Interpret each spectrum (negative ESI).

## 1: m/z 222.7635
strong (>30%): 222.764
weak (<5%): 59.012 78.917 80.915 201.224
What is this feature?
Likely inorganic or metal-containing ion. This scan alone may not settle the call. (p = 0.78). RT = 4.6 min Energy setting: 30.

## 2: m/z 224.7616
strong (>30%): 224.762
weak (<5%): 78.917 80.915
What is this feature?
Likely inorganic or metal-containing ion. This scan alone may not settle the call. (p = 0.78). RT = 4.6 min Energy setting: 30.

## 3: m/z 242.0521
strong (>30%): 97.003 [C3HN2O2-] 142.024 [C4H4N3O3-] 154.024 [C5H4N3O3- (C2H4N2O2 lost)] 156.040 [C5H6N3O3- (C2H2N2O2 lost)] 160.841 162.837
medium (5-30%): 100.050 [C3H6N3O-] 128.045 [C4H6N3O2-] 140.008 [C4H2N3O3-] 199.046 [C6H7N4O4- (HNCO lost)] 225.146
weak (<5%): 106.090
Annotation?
Ion formula probably C7H8N5O5-. (p = 0.79). RT = 4.6 min Energy setting: 30.

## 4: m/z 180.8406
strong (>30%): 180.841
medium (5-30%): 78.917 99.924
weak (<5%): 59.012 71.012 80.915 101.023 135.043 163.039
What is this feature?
No annotation. RT = 4.6 min Energy setting: 30.

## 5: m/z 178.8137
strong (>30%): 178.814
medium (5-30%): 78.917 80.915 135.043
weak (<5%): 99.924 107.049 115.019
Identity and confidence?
Likely inorganic or metal-containing ion. (p = 0.80) The spectrum may be mixed. RT = 4.6 min Energy setting: 30.

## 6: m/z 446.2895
strong (>30%): 74.023 [C2H4NO2-] 446.289 [C26H40NO5- (precursor)]
weak (<5%): 402.299 [C25H40NO3- (CO2 lost)]
Best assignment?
Ion formula probably C26H40NO5-. (p = 0.62). RT = 3.8 min Energy setting: 30.
Structure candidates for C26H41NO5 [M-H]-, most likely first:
7-oxo-glycolithocholate, CC(CCC(=O)NCC(=O)O)C1CCC2C3C(=O)CC4CC(O)CCC4(C)C3CCC12C: 0.21
CC(CCC(=O)NCC(=O)O)C1CCC2C3CCC4CC(=O)CCC4(C)C3CC(O)C12C (in silico): 0.04
other: 0.75

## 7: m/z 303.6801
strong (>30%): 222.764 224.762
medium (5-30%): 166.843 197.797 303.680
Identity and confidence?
Likely inorganic or metal-containing ion. This scan alone may not settle the call. (p = 0.78). RT = 4.6 min Energy setting: 30.

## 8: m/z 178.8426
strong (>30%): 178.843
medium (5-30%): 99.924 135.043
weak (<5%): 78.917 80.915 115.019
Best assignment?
Likely inorganic or metal-containing ion. (p = 0.80). RT = 4.6 min Energy setting: 30.

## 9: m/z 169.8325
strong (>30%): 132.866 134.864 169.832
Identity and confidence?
Likely inorganic or metal-containing ion. This scan alone may not settle the call. (p = 0.78). RT = 4.2 min Energy setting: 30.

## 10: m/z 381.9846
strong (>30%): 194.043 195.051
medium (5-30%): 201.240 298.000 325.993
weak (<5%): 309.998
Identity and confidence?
Formula candidates: C14H10NO8P2-, score 0.10. RT = 4.5 min Energy setting: 30.

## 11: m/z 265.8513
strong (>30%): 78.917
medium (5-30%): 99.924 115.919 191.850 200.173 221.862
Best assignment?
Likely inorganic or metal-containing ion. (p = 0.80). RT = 4.6 min Energy setting: 30.

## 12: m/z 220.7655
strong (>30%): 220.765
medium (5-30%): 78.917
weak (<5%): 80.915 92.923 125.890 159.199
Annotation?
Likely inorganic or metal-containing ion. (p = 0.65). RT = 4.6 min Energy setting: 30.

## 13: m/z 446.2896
strong (>30%): 74.023 [C2H4NO2-] 446.289 [C26H40NO5- (precursor)]
weak (<5%): 402.299 [C25H40NO3- (CO2 lost)]
What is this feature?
Ion formula probably C26H40NO5-. (p = 0.62). RT = 3.7 min Energy setting: 30.
Structure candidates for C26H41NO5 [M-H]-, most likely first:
7-oxo-glycolithocholate, CC(CCC(=O)NCC(=O)O)C1CCC2C3C(=O)CC4CC(O)CCC4(C)C3CCC12C: 0.21
CC(CCC(=O)NCC(=O)O)C1CCC2C3CCC4CC(=O)CCC4(C)C3CC(O)C12C (in silico): 0.04
other: 0.75

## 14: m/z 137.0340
strong (>30%): 93.044 [C5H5N2- (CO2 lost)]
medium (5-30%): 65.907 97.936
What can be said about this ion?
Ion formula probably C6H5N2O2-. (p = 0.51). RT = 3.8 min Energy setting: 30.
Structure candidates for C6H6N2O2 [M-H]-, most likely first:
Urocanic acid, O=C(O)C=Cc1cnc[nH]1: 0.27
other: 0.73

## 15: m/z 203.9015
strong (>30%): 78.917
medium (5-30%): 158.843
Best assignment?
Likely inorganic or metal-containing ion. (p = 0.65). RT = 4.6 min Energy setting: 30.

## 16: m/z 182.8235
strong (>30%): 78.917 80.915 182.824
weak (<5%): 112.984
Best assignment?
Likely inorganic or metal-containing ion. (p = 0.80). RT = 4.6 min Energy setting: 30.

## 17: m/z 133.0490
strong (>30%): 87.044 [C4H7O2- (CH2O2 lost)]
medium (5-30%): 59.012 [C2H3O2- (C3H6O2 lost)] 60.022 77.105 115.920 133.049 [C5H9O4- (precursor)]
Annotation?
Ion formula probably C5H9O4-. (p = 0.76). RT = 3.8 min Energy setting: 30.

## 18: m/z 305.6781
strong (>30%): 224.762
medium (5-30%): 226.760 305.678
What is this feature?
Likely inorganic or metal-containing ion. This scan alone may not settle the call. (p = 0.78). RT = 4.6 min Energy setting: 30.

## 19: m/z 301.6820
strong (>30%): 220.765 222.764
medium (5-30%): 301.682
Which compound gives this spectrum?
Likely inorganic or metal-containing ion. (p = 0.80). RT = 4.6 min Energy setting: 30.

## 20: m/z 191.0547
strong (>30%): 85.028 [C4H5O2-] 87.007 [C3H3O3-] 111.007 [C5H3O3- (C2H8O3 lost)] 191.055 [C7H11O6- (precursor)]
medium (5-30%): 59.012 [C2H3O2-] 102.947 129.018 [C5H5O4- (C2H6O2 lost)] 131.033 [C5H7O4- (C2H4O2 lost)]
weak (<5%): 71.012 [C3H3O2-] 101.023 [C4H5O3- (C3H6O3 lost)]
Which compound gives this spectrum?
Ion formula probably C7H11O6-. (p = 0.50) The spectrum may be mixed. RT = 4.3 min Energy setting: 30.

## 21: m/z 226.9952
strong (>30%): 99.007 [C4H3O3-] 111.007 [C5H3O3-] 112.986 [C4HO4-] 129.018 [C5H5O4- (CH3ClO3 lost)]
medium (5-30%): 57.033 [C3H5O-] 71.012 [C3H3O2-] 83.012 [C4H3O2-] 85.028 [C4H5O2-] 142.997 [C5H3O5- (CH5ClO2 lost)] 173.008 [C6H5O6- (H3ClO lost)] 183.113 226.994 [C6H8ClO7- (precursor)]
weak (<5%): 68.996 [C3HO2-]
Identity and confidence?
Likely formula C6H9ClO7 ([M-H]-, ion C6H8ClO7-). (p = 0.81). RT = 4.7 min Energy setting: 30.
Structure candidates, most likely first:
O=C1OC(C(O)CO)C2(O)OC12O as [M+Cl]-: 0.08
5-[(1S)-1,2-dihydroxyethyl]-4-hydroperoxyoxolane-2,3-dione, O=C1OC(C(O)CO)C(OO)C1=O as [M+Cl]-: 0.07
5-[(1S)-1,2-dihydroxyethyl]-3,3-dihydroxyoxolane-2,4-dione, O=C1OC(C(O)CO)C(=O)C1(O)O as [M+Cl]-: 0.06
O=C(O)C(O)C(O)C(Cl)C(O)C(=O)O as [M-H]- (in silico): 0.04
other: 0.75

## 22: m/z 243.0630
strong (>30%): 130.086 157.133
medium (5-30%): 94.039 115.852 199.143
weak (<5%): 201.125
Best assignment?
Ion formula probably C8H16ClO6-. This ion alone may not settle the call. RT = 3.7 min Energy setting: 30.

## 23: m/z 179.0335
strong (>30%): 135.044 [C8H7O2- (CO2 lost)] 179.034 [C9H7O4- (precursor)]
Best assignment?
Likely formula C9H8O4 ([M-H]-, ion C9H7O4-). This scan alone may not settle the call. (p = 0.85). RT = 3.7 min Energy setting: 30.
Structure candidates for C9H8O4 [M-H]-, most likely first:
Caffeic acid, O=C(O)C=Cc1ccc(O)c(O)c1: 0.28
COC(=O)c1ccc(C(=O)O)cc1: 0.04
2,3-Dihydroxycinnamic acid, O=C(O)C=Cc1cccc(O)c1O: 0.04
other: 0.64

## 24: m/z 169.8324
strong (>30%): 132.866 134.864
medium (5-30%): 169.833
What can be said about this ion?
Likely inorganic or metal-containing ion. This scan alone may not settle the call. (p = 0.78). RT = 4.1 min Energy setting: 30.

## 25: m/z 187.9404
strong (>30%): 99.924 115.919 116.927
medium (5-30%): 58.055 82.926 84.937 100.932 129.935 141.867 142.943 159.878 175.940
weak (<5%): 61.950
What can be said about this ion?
Likely inorganic or metal-containing ion. (p = 0.80). RT = 4.4 min Energy setting: 30.

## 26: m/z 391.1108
strong (>30%): 195.051 [C7H7N4O3-]
medium (5-30%): 78.917 180.027
What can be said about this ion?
Ion formula probably C14H15N8O6-. This scan alone may not settle the call. (p = 0.80). RT = 4.5 min Energy setting: 30.

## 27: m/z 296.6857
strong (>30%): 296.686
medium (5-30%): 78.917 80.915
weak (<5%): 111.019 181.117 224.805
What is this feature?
Likely inorganic or metal-containing ion. (p = 0.65). RT = 4.6 min Energy setting: 30.

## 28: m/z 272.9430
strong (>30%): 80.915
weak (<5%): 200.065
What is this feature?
Likely inorganic or metal-containing ion. (p = 0.65). RT = 4.7 min Energy setting: 30.

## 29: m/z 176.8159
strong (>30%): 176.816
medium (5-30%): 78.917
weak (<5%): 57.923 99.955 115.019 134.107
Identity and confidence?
Likely inorganic or metal-containing ion. (p = 0.65). RT = 4.6 min Energy setting: 30.

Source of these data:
Source: Homo sapiens
MS platform: Thermo Q Exactive Plus Orbitrap
Time: time point 8
Method: HILIC, negative mode
Material: jejunum lumen supernatant
Sample: factor: Time point 8
Project: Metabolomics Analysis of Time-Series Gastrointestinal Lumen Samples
